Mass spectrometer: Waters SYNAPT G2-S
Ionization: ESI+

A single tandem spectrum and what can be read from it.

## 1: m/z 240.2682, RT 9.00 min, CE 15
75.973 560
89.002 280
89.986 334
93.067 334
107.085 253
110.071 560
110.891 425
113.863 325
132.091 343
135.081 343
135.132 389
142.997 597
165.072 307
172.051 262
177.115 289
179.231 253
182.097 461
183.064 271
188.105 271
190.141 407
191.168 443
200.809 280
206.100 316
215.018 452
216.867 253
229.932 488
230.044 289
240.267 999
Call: Ion formula C16H34N+; adduct and structure open. May be an in-source fragment. Much of the strong signal is not assigned to this ion.
